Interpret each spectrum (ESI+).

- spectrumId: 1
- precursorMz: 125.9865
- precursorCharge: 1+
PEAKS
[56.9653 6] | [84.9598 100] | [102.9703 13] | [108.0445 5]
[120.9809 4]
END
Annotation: Reads as calcium adduct ion (CaC3H4NO2+). Confidence 0.65. Eluted at 1.5 min.

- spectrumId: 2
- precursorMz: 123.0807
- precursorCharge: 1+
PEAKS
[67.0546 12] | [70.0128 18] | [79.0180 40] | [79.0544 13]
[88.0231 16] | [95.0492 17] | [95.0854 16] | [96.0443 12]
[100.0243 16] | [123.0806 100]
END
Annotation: Ion C8H11O+, likely [M+H]+ of C8H10O; structure open. Confidence 0.84. Eluted at 1.5 min.
Possible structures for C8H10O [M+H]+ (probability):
  1-Phenylethanol, CC(O)c1ccccc1 (12%)
  2-Phenylethanol, OCCc1ccccc1 (5%)
  2-Methylbenzyl alcohol, Cc1ccccc1CO (5%)
  not listed (78%)
Assigned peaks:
  123.0806 C8H11O+ (precursor)
  95.0854 C7H11+ loss of CO
  95.0492 C6H7O+ loss of C2H4
  79.0544 C6H7+ loss of C2H4O
  79.0180 C5H3O+ loss of C3H8
  67.0546 C5H7+ loss of C3H4O

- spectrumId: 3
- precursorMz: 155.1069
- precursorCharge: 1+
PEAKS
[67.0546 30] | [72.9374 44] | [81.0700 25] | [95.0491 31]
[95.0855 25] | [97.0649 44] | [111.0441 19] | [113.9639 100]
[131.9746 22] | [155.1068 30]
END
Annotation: Ion C9H15O2+, likely [M+H]+ of C9H14O2; structure open. Confidence 0.97. Eluted at 1.5 min.
Assigned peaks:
  155.1068 C9H15O2+ (precursor)
  111.0441 C6H7O2+ loss of C3H8
  97.0649 C6H9O+ loss of C3H6O
  95.0855 C7H11+ loss of C2H4O2
  95.0491 C6H7O+ loss of C3H8O
  81.0700 C6H9+ loss of C3H6O2
  67.0546 C5H7+ loss of C4H8O2

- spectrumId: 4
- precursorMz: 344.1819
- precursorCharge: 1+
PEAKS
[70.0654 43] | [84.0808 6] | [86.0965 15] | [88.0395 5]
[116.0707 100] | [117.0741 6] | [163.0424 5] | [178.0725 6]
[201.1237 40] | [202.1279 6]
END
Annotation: [M+H]+ of C15H25N3O6; a weak lead is Asp-Ile-Pro, CCC(C)C(NC(=O)C(N)CC(=O)O)C(=O)N1CCCC1C(=O)O or something close to it. Class: Carboxylic acids and derivatives. Confidence 0.56. Eluted at 1.5 min.
Possible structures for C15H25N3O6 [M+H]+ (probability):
  Asp-Ile-Pro, CCC(C)C(NC(=O)C(N)CC(=O)O)C(=O)N1CCCC1C(=O)O (56%)
  Asp-Leu-Pro, CC(C)CC(NC(=O)C(N)CC(=O)O)C(=O)N1CCCC1C(=O)O (5%)
  not listed (39%)
Assigned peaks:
  201.1237 C9H17N2O3+
  116.0707 C5H10NO2+
  88.0395 C3H6NO2+
  86.0965 C5H12N+
  84.0808 C5H10N+
  70.0654 C4H8N+

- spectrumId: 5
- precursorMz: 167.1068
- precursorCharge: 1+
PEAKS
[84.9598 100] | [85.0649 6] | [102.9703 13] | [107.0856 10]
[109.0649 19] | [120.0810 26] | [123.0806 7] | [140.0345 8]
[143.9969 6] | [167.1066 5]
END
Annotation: Precursor loses C2H4O2 to 107.0856. Low-mass fragments fit 123.0806 C8H11O+, 120.0810 C8H10N+, 109.0649 C7H9O+, 107.0856 C8H11+, 85.0649 C5H9O+. Possible markers: 120.0810 (phenylalanine immonium). Formula: undetermined. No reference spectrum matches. Eluted at 1.5 min.

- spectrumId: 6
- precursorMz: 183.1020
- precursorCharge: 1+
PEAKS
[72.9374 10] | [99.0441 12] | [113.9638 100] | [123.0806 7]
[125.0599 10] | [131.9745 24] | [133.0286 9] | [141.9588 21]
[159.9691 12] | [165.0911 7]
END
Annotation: The ion is C10H15O3+. Possibly formed in the source. Some main peaks are unassigned, so the spectrum may be mixed. Eluted at 1.5 min.

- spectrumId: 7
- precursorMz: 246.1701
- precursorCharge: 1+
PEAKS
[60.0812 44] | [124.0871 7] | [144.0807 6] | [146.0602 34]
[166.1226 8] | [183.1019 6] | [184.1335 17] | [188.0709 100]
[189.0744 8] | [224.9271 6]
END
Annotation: The ion is C12H24NO4+. This scan alone may not settle the call. Some main peaks are unassigned, so the spectrum may be mixed. Eluted at 1.5 min.

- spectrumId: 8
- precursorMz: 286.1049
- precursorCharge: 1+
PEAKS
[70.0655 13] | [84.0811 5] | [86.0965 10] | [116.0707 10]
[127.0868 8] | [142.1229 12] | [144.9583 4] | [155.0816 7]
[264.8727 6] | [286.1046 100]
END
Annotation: Ion formula probably C14H17NNaO4+. This ion alone may not settle the call. Eluted at 1.5 min.

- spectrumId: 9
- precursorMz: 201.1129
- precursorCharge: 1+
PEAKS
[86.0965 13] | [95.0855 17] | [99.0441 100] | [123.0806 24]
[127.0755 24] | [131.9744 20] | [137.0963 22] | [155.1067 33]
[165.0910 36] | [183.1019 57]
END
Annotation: Precursor loses H2O to 183.1019, 2 H2O to 165.0910, CH2O2 to 155.1067, CH2O2 + H2O to 137.0963. Low-mass fragments fit 155.1067 C9H15O2+, 137.0963 C9H13O+, 127.0755 C7H11O2+, 123.0806 C8H11O+, 99.0441 C5H7O2+, 95.0855 C7H11+. Formula: undetermined. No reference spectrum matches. Eluted at 1.6 min.

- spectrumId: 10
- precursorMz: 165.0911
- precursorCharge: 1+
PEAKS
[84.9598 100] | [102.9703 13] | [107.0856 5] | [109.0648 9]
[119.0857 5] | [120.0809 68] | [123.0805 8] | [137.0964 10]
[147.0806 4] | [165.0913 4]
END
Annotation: Low-mass fragments fit 137.0964 C9H13O+, 123.0805 C8H11O+, 120.0809 C8H10N+, 109.0648 C7H9O+, 107.0856 C8H11+. Possible markers: 120.0809 (phenylalanine immonium). Formula: undetermined. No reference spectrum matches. Eluted at 1.6 min.

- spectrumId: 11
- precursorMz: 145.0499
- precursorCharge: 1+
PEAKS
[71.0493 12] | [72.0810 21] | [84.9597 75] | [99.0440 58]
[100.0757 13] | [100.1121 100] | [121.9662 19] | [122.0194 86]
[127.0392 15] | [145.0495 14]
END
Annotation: The ion is C6H9O4+. Some main peaks are unassigned, so the spectrum may be mixed. Eluted at 1.6 min.

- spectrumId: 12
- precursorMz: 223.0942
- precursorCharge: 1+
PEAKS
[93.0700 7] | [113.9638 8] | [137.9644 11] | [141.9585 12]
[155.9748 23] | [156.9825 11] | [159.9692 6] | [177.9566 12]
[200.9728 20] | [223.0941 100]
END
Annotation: Low-mass fragments fit 93.0700 C7H9+. Formula: undetermined. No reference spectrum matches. Eluted at 1.6 min.

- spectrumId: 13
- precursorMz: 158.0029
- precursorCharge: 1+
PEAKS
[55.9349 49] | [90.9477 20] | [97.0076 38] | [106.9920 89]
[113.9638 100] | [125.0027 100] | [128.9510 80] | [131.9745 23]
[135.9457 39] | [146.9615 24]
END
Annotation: Reads as iron adduct ion (FeC5H10O2+). Confidence 0.97. Eluted at 1.6 min.

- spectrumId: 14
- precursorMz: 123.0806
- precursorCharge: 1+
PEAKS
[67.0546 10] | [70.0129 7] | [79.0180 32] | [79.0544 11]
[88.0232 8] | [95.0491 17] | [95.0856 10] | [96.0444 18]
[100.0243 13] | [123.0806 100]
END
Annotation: Ion C8H11O+, likely [M+H]+ of C8H10O; structure open. Confidence 0.85. Eluted at 1.7 min.
Possible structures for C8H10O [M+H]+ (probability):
  1-Phenylethanol, CC(O)c1ccccc1 (12%)
  2-Phenylethanol, OCCc1ccccc1 (5%)
  2-Methylbenzyl alcohol, Cc1ccccc1CO (5%)
  not listed (78%)
Assigned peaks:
  123.0806 C8H11O+ (precursor)
  95.0856 C7H11+ loss of CO
  95.0491 C6H7O+ loss of C2H4
  79.0544 C6H7+ loss of C2H4O
  79.0180 C5H3O+ loss of C3H8
  67.0546 C5H7+ loss of C3H4O

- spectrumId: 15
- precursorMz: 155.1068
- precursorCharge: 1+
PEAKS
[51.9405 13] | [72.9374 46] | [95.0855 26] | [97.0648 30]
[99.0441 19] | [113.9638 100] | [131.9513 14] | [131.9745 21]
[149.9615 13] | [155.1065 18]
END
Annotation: Ion C9H15O2+, likely [M+H]+ of C9H14O2; structure open. Some main peaks are unassigned, so the spectrum may be mixed. Eluted at 1.7 min.

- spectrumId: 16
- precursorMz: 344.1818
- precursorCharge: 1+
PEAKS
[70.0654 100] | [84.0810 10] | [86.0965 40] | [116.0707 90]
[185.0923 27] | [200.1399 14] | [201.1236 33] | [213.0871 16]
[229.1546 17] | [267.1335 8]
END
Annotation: [M+H]+ of C15H25N3O6; a weak lead is Asp-Pro-Ile, CCC(C)C(NC(=O)C1CCCN1C(=O)C(N)CC(=O)O)C(=O)O or something close to it. Confidence 0.50. Eluted at 1.7 min.
Possible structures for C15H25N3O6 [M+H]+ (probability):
  Asp-Pro-Ile, CCC(C)C(NC(=O)C1CCCN1C(=O)C(N)CC(=O)O)C(=O)O (24%)
  Asp-Pro-Leu, CC(C)CC(NC(=O)C1CCCN1C(=O)C(N)CC(=O)O)C(=O)O (5%)
  Asp-Ile-Pro, CCC(C)C(NC(=O)C(N)CC(=O)O)C(=O)N1CCCC1C(=O)O (4%)
  Pro-Asp-Ile, CCC(C)C(NC(=O)C(CC(=O)O)NC(=O)C1CCCN1)C(=O)O (3%)
  not listed (64%)
Assigned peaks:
  267.1335 C13H19N2O4+ loss of C2H7NO2
  229.1546 C11H21N2O3+
  213.0871 C9H13N2O4+
  201.1236 C9H17N2O3+
  200.1399 C9H18N3O2+
  185.0923 C8H13N2O3+
  116.0707 C5H10NO2+
  86.0965 C5H12N+
  84.0810 C5H10N+
  70.0654 C4H8N+

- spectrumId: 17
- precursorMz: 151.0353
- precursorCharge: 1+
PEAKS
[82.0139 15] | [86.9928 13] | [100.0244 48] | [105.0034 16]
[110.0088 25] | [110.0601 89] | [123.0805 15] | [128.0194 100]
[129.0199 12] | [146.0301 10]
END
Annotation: Reads as magnesium adduct ion (MgC5H7N2O2+). This scan alone may not settle the call. Confidence 0.77. Eluted at 1.7 min.

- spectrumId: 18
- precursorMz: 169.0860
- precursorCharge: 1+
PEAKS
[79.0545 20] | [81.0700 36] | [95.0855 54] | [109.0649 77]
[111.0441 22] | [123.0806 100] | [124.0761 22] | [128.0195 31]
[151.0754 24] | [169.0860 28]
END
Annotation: Precursor loses H2O to 151.0754, CH2O2 to 123.0806, C2H4O2 to 109.0649, C2H2O3 to 95.0855. Low-mass fragments fit 124.0761 C7H10NO+, 123.0806 C8H11O+, 111.0441 C6H7O2+, 109.0649 C7H9O+, 95.0855 C7H11+, 81.0700 C6H9+, 79.0545 C6H7+. Formula: undetermined. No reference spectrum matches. Eluted at 1.7 min.

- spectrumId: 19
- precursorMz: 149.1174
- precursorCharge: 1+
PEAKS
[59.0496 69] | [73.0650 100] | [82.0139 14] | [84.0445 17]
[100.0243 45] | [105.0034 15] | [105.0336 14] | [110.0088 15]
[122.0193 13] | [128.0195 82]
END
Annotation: Ion C7H17O3+, likely [M+H]+ of C7H16O3; structure open. Some main peaks are unassigned, so the spectrum may be mixed. Eluted at 1.7 min.

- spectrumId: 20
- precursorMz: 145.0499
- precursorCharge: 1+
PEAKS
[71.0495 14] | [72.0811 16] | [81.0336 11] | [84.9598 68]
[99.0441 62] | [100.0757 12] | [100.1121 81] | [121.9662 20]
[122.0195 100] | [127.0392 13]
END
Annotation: The ion is C6H9O4+. Some main peaks are unassigned, so the spectrum may be mixed. Eluted at 1.7 min.

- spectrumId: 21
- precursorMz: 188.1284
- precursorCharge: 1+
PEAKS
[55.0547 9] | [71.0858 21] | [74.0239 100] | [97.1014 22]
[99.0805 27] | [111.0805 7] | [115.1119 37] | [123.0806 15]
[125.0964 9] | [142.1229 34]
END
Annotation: Tentatively 2-amino-4-oxononanoic acid, CCCCCC(=O)CC(N)C(=O)O (C9H17NO3, [M+H]+). Class: Carboxylic acids and derivatives. Confidence 0.69. Eluted at 1.7 min.
Possible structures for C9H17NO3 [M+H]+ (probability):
  2-amino-4-oxononanoic acid, CCCCCC(=O)CC(N)C(=O)O (69%)
  not listed (31%)
Assigned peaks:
  142.1229 C8H16NO+ loss of CH2O2
  125.0964 C8H13O+ loss of CH5NO2
  123.0806 C8H11O+ loss of CH7NO2
  115.1119 C7H15O+ loss of C2H3NO2
  111.0805 C7H11O+ loss of C2H7NO2
  99.0805 C6H11O+ loss of C3H7NO2
  97.1014 C7H13+ loss of C2H5NO3
  74.0239 C2H4NO2+
  71.0858 C5H11+
  55.0547 C4H7+

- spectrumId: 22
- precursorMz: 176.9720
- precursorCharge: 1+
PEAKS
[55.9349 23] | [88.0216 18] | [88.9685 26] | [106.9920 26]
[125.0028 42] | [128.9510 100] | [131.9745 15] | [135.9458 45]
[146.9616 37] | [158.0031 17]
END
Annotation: Reads as inorganic or metal-containing ion. Confidence 0.80. Eluted at 1.8 min.

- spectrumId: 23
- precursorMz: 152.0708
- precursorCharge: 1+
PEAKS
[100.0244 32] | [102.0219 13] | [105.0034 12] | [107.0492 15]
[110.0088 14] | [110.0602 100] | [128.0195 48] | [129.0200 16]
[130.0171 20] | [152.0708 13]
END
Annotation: [M+H]+ of C8H9NO2, probably Acetaminophen, CC(=O)Nc1ccc(O)cc1. Some main peaks are unassigned, so the spectrum may be mixed. Eluted at 1.8 min.

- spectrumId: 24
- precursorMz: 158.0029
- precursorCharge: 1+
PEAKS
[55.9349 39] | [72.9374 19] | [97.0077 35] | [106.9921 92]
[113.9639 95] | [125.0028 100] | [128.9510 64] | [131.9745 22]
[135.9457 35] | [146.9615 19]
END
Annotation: Reads as iron adduct ion (FeC5H10O2+). This scan alone may not settle the call. Confidence 0.95. Eluted at 1.8 min.

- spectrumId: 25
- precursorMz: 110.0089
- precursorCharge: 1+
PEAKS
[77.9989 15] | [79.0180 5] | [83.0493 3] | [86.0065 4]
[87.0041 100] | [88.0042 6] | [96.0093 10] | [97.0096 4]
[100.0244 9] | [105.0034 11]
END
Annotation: Reads as magnesium adduct ion (MgC3H4NO2+). Confidence 0.94. Eluted at 1.8 min.

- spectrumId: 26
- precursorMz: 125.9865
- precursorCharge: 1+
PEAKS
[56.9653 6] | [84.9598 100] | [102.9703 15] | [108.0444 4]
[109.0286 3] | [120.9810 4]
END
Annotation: Reads as calcium adduct ion (CaC3H4NO2+). Confidence 0.65. Eluted at 1.8 min.

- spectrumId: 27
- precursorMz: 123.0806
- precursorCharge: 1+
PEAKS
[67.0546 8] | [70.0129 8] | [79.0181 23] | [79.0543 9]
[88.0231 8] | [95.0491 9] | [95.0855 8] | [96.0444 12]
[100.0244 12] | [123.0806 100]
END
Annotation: Ion C8H11O+, likely [M+H]+ of C8H10O; structure open. Eluted at 1.8 min.

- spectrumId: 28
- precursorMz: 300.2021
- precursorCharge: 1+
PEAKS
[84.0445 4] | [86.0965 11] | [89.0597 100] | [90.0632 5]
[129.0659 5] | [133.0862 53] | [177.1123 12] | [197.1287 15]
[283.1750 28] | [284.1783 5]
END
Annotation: [M+NH4]+ of C12H26O7, probably Hexaethylene glycol, OCCOCCOCCOCCOCCOCCO. Confidence 0.83. Eluted at 1.8 min.
Possible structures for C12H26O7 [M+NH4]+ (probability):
  Hexaethylene glycol, OCCOCCOCCOCCOCCOCCO (83%)
  not listed (17%)
Assigned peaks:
  283.1750 C12H27O7+ loss of NH3
  133.0862 C6H13O3+
  89.0597 C4H9O2+

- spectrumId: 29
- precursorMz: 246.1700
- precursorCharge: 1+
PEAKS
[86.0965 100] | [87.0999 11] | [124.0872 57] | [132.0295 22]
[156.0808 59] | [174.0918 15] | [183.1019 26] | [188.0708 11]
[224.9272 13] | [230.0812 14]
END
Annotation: Ion formula probably C12H24NO4+. Eluted at 1.9 min.

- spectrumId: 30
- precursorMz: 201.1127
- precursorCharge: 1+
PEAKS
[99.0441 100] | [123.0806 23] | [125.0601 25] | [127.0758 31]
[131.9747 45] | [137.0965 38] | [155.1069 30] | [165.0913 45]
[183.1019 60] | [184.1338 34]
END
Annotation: Precursor loses H2O to 183.1019, 2 H2O to 165.0913, CH2O2 to 155.1069, CH2O2 + H2O to 137.0965. Low-mass fragments fit 155.1069 C9H15O2+, 137.0965 C9H13O+, 127.0758 C7H11O2+, 125.0601 C7H9O2+, 123.0806 C8H11O+, 99.0441 C5H7O2+. Formula: undetermined. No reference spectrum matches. Eluted at 1.9 min.

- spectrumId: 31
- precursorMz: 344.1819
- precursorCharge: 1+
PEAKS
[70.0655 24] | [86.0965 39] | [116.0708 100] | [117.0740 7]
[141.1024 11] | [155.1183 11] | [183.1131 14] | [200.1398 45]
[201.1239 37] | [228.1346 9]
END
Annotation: [M+H]+ of C15H25N3O6; a weak lead is Asp-Ile-Pro, CCC(C)C(NC(=O)C(N)CC(=O)O)C(=O)N1CCCC1C(=O)O or something close to it. Class: Carboxylic acids and derivatives. Confidence 0.55. Eluted at 1.9 min.
Possible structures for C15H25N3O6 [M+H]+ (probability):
  Asp-Ile-Pro, CCC(C)C(NC(=O)C(N)CC(=O)O)C(=O)N1CCCC1C(=O)O (55%)
  Asp-Leu-Pro, CC(C)CC(NC(=O)C(N)CC(=O)O)C(=O)N1CCCC1C(=O)O (5%)
  not listed (40%)
Assigned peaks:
  228.1346 C10H18N3O3+
  201.1239 C9H17N2O3+
  200.1398 C9H18N3O2+
  183.1131 C9H15N2O2+
  155.1183 C8H15N2O+
  141.1024 C7H13N2O+
  116.0708 C5H10NO2+
  86.0965 C5H12N+
  70.0655 C4H8N+

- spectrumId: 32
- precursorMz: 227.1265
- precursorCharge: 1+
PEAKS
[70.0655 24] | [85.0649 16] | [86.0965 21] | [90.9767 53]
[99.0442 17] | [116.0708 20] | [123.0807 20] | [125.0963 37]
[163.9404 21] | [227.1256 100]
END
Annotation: Low-mass fragments fit 125.0963 C8H13O+, 123.0807 C8H11O+, 99.0442 C5H7O2+, 86.0965 C5H12N+, 85.0649 C5H9O+, 70.0655 C4H8N+. Possible markers: 86.0965 (leucine or isoleucine immonium), 70.0655 (proline immonium). Formula: undetermined. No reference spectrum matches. Eluted at 1.9 min.

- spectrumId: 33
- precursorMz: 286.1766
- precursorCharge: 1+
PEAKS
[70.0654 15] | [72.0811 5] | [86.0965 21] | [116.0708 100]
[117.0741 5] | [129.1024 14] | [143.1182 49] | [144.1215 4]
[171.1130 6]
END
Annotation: [M+H]+ of C13H23N3O4; a weak lead is Gly-Ile-Pro, CCC(C)C(NC(=O)CN)C(=O)N1CCCC1C(=O)O or something close to it. Class: Carboxylic acids and derivatives. Confidence 0.51. Eluted at 1.9 min.
Possible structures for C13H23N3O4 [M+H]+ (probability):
  Gly-Ile-Pro, CCC(C)C(NC(=O)CN)C(=O)N1CCCC1C(=O)O (51%)
  Gly-Leu-Pro, CC(C)CC(NC(=O)CN)C(=O)N1CCCC1C(=O)O (7%)
  not listed (42%)
Assigned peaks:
  171.1130 C8H15N2O2+
  143.1182 C7H15N2O+
  129.1024 C6H13N2O+
  116.0708 C5H10NO2+
  86.0965 C5H12N+
  72.0811 C4H10N+
  70.0654 C4H8N+

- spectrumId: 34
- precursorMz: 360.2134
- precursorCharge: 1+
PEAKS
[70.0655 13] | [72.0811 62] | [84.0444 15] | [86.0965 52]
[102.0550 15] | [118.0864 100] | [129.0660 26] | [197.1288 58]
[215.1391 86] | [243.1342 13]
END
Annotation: [M+H]+ of C16H29N3O6; a weak lead is Glu-Ile-Val, CCC(C)C(NC(=O)C(N)CCC(=O)O)C(=O)NC(C(=O)O)C(C)C or something close to it. Class: Polypeptides. Confidence 0.51. Eluted at 2.0 min.
Possible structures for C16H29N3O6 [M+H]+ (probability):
  Glu-Ile-Val, CCC(C)C(NC(=O)C(N)CCC(=O)O)C(=O)NC(C(=O)O)C(C)C (34%)
  Glu-Leu-Val, CC(C)CC(NC(=O)C(N)CCC(=O)O)C(=O)NC(C(=O)O)C(C)C (9%)
  not listed (57%)
Assigned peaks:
  243.1342 C11H19N2O4+
  215.1391 C10H19N2O3+
  197.1288 C10H17N2O2+
  129.0660 C5H9N2O2+
  118.0864 C5H12NO2+
  102.0550 C4H8NO2+
  86.0965 C5H12N+
  84.0444 C4H6NO+
  72.0811 C4H10N+
  70.0655 C4H8N+
